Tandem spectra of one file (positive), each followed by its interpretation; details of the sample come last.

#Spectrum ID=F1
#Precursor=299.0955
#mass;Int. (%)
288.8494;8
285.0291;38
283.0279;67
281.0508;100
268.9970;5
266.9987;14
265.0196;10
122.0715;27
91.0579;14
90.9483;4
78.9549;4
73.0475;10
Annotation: Reads as siloxane background ion. Confidence 0.95. Eluted at 190 s.

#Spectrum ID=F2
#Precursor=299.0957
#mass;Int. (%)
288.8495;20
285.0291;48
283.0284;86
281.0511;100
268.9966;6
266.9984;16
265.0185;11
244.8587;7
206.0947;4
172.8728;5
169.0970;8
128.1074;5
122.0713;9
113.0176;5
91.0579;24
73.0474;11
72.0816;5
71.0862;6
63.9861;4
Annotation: Reads as siloxane background ion. Confidence 0.95. Eluted at 187 s.

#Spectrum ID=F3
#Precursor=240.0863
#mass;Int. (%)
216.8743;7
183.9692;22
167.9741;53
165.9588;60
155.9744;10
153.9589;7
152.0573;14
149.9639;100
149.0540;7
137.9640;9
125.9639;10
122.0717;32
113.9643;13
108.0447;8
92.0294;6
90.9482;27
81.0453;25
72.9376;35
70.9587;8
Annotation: By mass alone: 122.0717 C6H8N3+, 108.0447 C6H6NO+, 81.0453 C4H5N2+. Eluted at 190 s.

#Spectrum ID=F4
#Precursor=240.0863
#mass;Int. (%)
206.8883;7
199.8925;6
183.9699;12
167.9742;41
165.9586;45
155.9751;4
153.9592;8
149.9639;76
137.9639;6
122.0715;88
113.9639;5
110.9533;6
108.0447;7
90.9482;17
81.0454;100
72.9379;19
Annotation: By mass alone: 122.0715 C6H8N3+, 108.0447 C6H6NO+, 81.0454 C4H5N2+. Eluted at 188 s.

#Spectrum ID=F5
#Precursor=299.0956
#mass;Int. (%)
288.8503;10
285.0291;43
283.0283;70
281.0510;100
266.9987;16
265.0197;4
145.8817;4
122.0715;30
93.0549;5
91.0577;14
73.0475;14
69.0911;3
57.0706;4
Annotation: Reads as siloxane background ion. Confidence 0.95. Eluted at 190 s.

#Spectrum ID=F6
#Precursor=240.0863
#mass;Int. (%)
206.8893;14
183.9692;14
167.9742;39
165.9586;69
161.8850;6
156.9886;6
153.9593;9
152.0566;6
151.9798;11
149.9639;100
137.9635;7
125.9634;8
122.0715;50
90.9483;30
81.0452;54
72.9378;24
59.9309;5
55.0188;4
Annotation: By mass alone: 122.0715 C6H8N3+, 81.0452 C4H5N2+. Eluted at 189 s.

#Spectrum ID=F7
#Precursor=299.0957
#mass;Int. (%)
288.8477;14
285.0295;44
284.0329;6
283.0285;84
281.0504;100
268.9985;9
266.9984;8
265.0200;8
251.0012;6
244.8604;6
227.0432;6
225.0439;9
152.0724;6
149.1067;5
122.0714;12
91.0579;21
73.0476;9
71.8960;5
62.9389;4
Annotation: Reads as siloxane background ion. Confidence 0.95. Eluted at 188 s.

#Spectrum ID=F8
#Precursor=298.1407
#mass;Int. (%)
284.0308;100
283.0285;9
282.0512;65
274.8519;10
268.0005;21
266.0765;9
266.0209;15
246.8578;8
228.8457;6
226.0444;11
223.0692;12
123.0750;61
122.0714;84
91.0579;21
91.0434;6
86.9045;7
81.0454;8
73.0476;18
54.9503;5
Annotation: By mass alone: 122.0714 C6H8N3+, 81.0454 C4H5N2+. Eluted at 190 s.

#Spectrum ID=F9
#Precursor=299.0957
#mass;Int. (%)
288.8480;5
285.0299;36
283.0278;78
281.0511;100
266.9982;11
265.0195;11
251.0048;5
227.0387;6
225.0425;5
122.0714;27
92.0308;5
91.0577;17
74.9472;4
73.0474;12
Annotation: Reads as siloxane background ion. Confidence 0.95. Eluted at 190 s.

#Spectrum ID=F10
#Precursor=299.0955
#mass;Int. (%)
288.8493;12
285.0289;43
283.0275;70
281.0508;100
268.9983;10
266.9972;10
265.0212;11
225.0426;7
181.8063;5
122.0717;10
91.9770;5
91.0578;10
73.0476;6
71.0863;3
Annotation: Reads as siloxane background ion. Confidence 0.95. Eluted at 187 s.

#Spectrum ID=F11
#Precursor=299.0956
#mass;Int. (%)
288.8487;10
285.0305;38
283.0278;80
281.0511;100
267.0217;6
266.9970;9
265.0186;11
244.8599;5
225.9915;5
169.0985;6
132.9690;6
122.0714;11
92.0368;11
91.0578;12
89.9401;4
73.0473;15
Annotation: Reads as siloxane background ion. Confidence 0.95. Eluted at 188 s.

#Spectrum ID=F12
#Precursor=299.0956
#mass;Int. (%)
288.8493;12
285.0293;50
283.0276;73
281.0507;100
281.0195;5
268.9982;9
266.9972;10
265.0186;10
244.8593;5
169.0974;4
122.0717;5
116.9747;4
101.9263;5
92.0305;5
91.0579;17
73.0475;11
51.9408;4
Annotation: Reads as siloxane background ion. Confidence 0.95. Eluted at 186 s.

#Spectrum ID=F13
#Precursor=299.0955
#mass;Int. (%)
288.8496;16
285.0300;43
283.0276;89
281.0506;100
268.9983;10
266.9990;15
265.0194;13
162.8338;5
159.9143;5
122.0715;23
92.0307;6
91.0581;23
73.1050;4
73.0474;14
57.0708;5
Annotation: Reads as siloxane background ion. Confidence 0.95. Eluted at 189 s.

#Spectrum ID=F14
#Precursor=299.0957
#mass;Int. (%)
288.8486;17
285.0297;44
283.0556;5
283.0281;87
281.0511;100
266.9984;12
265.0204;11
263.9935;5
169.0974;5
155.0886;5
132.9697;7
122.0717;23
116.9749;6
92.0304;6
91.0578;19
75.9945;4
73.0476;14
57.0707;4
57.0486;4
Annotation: Reads as siloxane background ion. Confidence 0.95. Eluted at 189 s.

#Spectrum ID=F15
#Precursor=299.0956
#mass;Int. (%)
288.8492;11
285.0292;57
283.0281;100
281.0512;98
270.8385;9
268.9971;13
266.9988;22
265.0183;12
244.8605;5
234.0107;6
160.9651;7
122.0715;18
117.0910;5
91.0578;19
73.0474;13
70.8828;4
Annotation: Reads as siloxane background ion. Confidence 0.95. Eluted at 189 s.

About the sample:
Organism: Caenorhabditis elegans
Acquired on: Q Exactive HF
Study design: Comparative metabolomics of C. elegans mutants lacking lysosome-related organelles (glo-1) or carboxylesterases (cest genes) against wild type, to find which modular ascarosides and glucosides depend on them. Worm body (endo) and spent medium (exo) extracts were analysed.
Preparation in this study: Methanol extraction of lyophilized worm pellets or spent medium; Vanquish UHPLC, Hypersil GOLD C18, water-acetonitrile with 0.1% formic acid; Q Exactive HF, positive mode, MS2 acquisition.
Sample: genotype: wild type (N2); method: MS2 acquisition: prm; material: worm body (endo-metabolome)
Dataset: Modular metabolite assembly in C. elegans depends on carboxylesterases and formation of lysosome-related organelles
